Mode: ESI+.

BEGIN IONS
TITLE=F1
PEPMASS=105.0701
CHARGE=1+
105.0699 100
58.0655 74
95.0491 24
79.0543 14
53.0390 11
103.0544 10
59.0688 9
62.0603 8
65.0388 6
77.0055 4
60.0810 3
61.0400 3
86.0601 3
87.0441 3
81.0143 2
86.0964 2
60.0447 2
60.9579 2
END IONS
The ion is C8H9+. RT 2.1 min.

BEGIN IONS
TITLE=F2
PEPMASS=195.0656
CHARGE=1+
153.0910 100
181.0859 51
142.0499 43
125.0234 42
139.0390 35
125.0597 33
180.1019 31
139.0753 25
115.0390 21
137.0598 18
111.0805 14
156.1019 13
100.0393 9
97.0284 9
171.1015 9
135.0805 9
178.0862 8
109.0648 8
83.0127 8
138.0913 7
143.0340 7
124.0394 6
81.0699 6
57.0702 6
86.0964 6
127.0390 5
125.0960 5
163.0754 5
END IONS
C10H11O4+; most likely C10H10O4 as [M+H]+. No structure assigned. Some main peaks are unassigned, so the spectrum may be mixed. RT 2.1 min.

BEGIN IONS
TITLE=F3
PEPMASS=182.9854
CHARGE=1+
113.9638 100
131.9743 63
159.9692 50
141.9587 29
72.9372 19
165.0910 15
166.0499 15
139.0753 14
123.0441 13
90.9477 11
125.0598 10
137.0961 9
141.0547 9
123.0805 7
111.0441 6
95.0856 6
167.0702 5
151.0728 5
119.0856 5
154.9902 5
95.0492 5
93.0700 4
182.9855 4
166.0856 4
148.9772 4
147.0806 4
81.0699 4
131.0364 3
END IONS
Probably not a sample metabolite as such: iron adduct ion, FeC5H7N2O2+. A better scan would help confirm this. RT 2.2 min.

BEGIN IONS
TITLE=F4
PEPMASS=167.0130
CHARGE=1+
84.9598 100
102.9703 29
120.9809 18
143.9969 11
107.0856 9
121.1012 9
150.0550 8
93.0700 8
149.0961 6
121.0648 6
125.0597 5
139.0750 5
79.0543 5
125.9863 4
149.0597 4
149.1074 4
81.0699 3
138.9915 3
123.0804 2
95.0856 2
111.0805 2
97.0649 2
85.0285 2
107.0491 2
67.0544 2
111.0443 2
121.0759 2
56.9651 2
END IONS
Reads as inorganic or metal-containing ion. RT 2.2 min.

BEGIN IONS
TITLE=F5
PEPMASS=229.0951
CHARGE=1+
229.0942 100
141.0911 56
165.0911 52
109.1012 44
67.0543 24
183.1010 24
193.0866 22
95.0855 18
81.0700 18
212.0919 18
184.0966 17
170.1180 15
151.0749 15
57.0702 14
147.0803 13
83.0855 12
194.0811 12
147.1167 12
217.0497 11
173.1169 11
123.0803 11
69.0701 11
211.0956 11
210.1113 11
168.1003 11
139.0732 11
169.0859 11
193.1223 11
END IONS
Fragments with one fitting formula: 123.0803 C8H11O+, 109.1012 C8H13+, 95.0855 C7H11+, 83.0855 C6H11+, 81.0700 C6H9+, 69.0701 C5H9+, 67.0543 C5H7+, 57.0702 C4H9+. RT 2.2 min.

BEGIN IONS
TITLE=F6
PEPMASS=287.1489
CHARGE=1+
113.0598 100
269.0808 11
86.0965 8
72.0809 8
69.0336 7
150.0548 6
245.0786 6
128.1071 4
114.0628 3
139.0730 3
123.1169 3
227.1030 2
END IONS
[M+H]+ of C14H22O6; best candidate, uncertain: C=C(C)C(=O)OCCOCCOCCOC(=O)C(=C)C. RT 2.2 min.
Chance of each structure for C14H22O6 [M+H]+: C=C(C)C(=O)OCCOCCOCCOC(=O)C(=C)C 0.63 | other 0.37
Peak assignments: 69.0336 = C4H5O+ | 113.0598 = C6H9O2+ loss of C8H14O4

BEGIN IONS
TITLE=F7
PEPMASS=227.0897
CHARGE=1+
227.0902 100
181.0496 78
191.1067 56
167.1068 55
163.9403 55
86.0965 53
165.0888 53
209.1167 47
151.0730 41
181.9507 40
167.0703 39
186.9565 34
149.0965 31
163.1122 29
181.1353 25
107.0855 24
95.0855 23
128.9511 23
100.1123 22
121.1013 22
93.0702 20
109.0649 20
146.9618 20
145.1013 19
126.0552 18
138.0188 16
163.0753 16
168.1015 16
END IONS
Fragments with one fitting formula: 167.1068 C10H15O2+, 109.0649 C7H9O+, 107.0855 C8H11+, 95.0855 C7H11+. RT 2.2 min.

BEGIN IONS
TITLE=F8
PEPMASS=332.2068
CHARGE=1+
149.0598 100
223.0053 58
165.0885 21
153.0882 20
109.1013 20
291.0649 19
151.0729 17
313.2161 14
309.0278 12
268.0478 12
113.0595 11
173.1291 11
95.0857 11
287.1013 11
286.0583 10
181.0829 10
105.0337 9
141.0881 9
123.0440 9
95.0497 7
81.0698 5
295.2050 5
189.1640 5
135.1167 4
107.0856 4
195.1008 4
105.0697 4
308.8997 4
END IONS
Ion formula probably C16H30NO6+. A better scan would help confirm this. Some main peaks are unassigned, so the spectrum may be mixed. RT 2.3 min.

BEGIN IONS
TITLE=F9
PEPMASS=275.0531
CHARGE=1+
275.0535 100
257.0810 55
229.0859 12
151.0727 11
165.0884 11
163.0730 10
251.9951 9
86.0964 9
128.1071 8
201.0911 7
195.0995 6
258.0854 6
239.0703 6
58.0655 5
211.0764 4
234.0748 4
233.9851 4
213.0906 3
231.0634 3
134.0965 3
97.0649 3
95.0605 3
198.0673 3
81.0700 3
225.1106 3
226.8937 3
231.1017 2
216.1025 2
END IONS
Fragments with one fitting formula: 97.0649 C6H9O+, 58.0655 C3H8N+. RT 2.3 min.

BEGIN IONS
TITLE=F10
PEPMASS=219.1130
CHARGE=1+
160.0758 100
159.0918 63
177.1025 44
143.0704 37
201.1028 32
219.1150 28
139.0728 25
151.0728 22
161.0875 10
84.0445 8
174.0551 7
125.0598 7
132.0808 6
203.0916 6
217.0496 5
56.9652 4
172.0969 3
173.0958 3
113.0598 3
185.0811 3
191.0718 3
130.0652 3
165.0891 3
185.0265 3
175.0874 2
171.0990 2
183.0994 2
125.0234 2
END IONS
C12H15N2O2+; most likely C12H14N2O2 as [M+H]+. No structure assigned. RT 2.3 min.
Peak assignments: 84.0445 = C4H6NO+ loss of C8H9NO | 125.0598 = C7H9O2+ loss of C5H6N2 | 132.0808 = C9H10N+ loss of C3H5NO2 | 159.0918 = C10H11N2+ loss of C2H4O2 | 160.0758 = C10H10NO+ loss of C2H5NO | 174.0551 = C10H8NO2+ loss of C2H7N | 177.1025 = C10H13N2O+ loss of C2H2O | 201.1028 = C12H13N2O+ loss of H2O | 219.1150 = C12H15N2O2+ precursor

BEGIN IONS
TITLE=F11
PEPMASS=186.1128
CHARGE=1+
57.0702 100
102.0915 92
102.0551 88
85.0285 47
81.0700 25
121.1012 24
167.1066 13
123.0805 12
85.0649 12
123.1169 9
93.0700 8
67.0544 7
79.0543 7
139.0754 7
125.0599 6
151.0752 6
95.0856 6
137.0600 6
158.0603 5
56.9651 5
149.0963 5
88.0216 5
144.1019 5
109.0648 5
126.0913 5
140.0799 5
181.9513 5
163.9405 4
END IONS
C9H16NO3+; most likely C9H15NO3 as [M+H]+. No structure assigned. RT 2.3 min.
Chance of each structure for C9H15NO3 [M+H]+: CC(=O)CC(=O)NC(=O)CC(C)C (in silico) 0.07 | 2-methyl-N-(3-oxobutanoyl)butanamide, CCC(C)C(=O)NC(=O)CC(C)=O 0.06 | N-(3-oxobutanoyl)pentanamide, CCCCC(=O)NC(=O)CC(C)=O 0.04 | other 0.83
Peak assignments: 57.0702 = C4H9+ loss of C5H7NO3 | 67.0544 = C5H7+ loss of C4H9NO3 | 79.0543 = C6H7+ loss of C3H9NO3 | 81.0700 = C6H9+ loss of C3H7NO3 | 85.0285 = C4H5O2+ loss of C5H11NO | 85.0649 = C5H9O+ loss of C4H7NO2 | 93.0700 = C7H9+ loss of C2H7NO3 | 95.0856 = C7H11+ loss of C2H5NO3 | 102.0551 = C4H8NO2+ loss of C5H8O | 102.0915 = C5H12NO+ loss of C4H4O2 | 109.0648 = C7H9O+ loss of C2H7NO2 | 123.0805 = C8H11O+ loss of CH5NO2 | 125.0599 = C7H9O2+ loss of C2H7NO | 126.0913 = C7H12NO+ loss of C2H4O2 | 137.0600 = C8H9O2+ loss of CH7NO | 139.0754 = C8H11O2+ loss of CH5NO | 144.1019 = C7H14NO2+ loss of C2H2O | 151.0752 = C9H11O2+ loss of H2O + NH3

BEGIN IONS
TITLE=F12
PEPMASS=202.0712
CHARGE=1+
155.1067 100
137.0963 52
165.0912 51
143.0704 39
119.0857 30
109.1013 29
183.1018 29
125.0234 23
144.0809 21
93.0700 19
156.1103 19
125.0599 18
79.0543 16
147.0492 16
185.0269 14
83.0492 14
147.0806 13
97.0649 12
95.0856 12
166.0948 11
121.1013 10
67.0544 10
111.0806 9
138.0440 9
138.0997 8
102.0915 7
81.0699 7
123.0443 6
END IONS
Ion formula probably C8H12NO5+. A better scan would help confirm this. Some main peaks are unassigned, so the spectrum may be mixed. RT 2.3 min.

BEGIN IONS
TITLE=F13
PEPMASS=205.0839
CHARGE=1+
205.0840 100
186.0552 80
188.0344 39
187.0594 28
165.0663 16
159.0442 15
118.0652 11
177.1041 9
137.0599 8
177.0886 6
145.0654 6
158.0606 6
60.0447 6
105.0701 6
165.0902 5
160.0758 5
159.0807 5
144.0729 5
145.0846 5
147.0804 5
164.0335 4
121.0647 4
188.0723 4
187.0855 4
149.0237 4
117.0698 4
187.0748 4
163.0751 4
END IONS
Ion formula probably C10H14NaO3+. A better scan would help confirm this. Some main peaks are unassigned, so the spectrum may be mixed. RT 2.3 min.

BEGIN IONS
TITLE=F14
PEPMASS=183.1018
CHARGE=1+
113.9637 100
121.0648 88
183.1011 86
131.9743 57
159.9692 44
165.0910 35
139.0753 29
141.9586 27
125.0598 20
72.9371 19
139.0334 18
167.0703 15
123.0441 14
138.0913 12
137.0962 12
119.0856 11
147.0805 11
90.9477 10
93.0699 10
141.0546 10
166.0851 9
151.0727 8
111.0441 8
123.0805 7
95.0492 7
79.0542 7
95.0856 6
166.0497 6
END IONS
The ion is C10H15O3+. RT 2.3 min.

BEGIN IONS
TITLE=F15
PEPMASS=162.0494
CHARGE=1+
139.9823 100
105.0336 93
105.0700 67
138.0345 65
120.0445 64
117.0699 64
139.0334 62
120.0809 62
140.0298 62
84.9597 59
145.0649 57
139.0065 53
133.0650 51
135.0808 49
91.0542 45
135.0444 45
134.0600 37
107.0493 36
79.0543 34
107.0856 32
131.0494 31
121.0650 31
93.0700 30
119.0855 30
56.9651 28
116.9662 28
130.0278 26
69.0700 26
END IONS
Fragments with one fitting formula: 117.0699 C9H9+, 91.0542 C7H7+. RT 2.4 min.

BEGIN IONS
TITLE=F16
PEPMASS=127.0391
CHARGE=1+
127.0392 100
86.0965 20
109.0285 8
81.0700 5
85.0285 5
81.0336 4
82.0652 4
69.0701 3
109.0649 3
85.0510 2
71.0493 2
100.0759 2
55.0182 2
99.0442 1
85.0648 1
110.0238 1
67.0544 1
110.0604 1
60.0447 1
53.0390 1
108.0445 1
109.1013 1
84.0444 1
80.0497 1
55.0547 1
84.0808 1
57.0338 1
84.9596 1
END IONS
Mass differences fit H2O to 109.0285, C2H2O to 85.0285, CH2O2 to 81.0336. Fragments with one fitting formula: 109.0285 C6H5O2+, 99.0442 C5H7O2+, 85.0285 C4H5O2+, 81.0336 C5H5O+, 71.0493 C4H7O+, 67.0544 C5H7+, 55.0182 C3H3O+, 53.0390 C4H5+. RT 2.4 min.

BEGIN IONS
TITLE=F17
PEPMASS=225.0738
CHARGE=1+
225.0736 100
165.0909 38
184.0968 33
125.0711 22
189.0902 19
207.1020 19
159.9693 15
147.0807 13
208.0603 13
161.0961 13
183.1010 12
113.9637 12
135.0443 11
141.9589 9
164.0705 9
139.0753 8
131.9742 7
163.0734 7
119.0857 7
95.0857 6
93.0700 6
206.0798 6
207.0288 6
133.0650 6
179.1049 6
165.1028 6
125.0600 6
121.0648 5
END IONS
Ion formula probably C9H14NaO5+. A better scan would help confirm this. Some main peaks are unassigned, so the spectrum may be mixed. RT 2.4 min.

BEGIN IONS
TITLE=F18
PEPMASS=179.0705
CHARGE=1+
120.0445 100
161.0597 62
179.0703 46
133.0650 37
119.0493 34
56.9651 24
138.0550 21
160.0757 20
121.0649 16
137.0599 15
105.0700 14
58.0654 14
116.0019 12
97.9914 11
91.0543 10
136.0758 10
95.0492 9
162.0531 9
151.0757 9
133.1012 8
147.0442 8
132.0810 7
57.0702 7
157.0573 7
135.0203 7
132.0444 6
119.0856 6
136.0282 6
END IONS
C10H11O3+; most likely C10H10O3 as [M+H]+. No structure assigned. RT 2.4 min.

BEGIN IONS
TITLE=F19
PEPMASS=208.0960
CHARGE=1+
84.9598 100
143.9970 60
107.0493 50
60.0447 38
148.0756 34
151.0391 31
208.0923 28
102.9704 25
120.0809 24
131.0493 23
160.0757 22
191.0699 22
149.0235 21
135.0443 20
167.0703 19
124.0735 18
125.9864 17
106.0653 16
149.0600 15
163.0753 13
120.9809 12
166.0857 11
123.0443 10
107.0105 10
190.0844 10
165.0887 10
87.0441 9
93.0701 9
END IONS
C11H14NO3+; most likely C11H13NO3 as [M+H]+. No structure assigned. RT 2.4 min.
Chance of each structure for C11H13NO3 [M+H]+: 3-acetamido-3-phenylpropanoic acid, CC(=O)NC(CC(=O)O)c1ccccc1 0.34 | other 0.66
Peak assignments: 60.0447 = C2H6NO+ loss of C9H8O2 | 87.0441 = C4H7O2+ loss of C7H7NO | 93.0701 = C7H9+ loss of C4H5NO3 | 106.0653 = C7H8N+ loss of C4H6O3 | 107.0493 = C7H7O+ loss of C4H7NO2 | 120.0809 = C8H10N+ loss of C3H4O3 | 123.0443 = C7H7O2+ loss of C4H7NO | 131.0493 = C9H7O+ loss of C2H7NO2 | 135.0443 = C8H7O2+ loss of C3H7NO | 148.0756 = C9H10NO+ loss of C2H4O2 | 149.0235 = C8H5O3+ loss of C3H9N | 149.0600 = C9H9O2+ loss of C2H5NO | 151.0391 = C8H7O3+ loss of C3H7N | 160.0757 = C10H10NO+ loss of CH4O2 | 163.0753 = C10H11O2+ loss of CH3NO | 166.0857 = C9H12NO2+ loss of C2H2O | 167.0703 = C9H11O3+ loss of C2H3N | 191.0699 = C11H11O3+ loss of NH3

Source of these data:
Organism: Alternaria
Acquired on: Q Exactive
Time: 3 weeks
Material: fungal culture extract
Method: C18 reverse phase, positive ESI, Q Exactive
Extract: ethyl acetate
Data set: Chemical and Genetic Fungal Diversity
MassIVE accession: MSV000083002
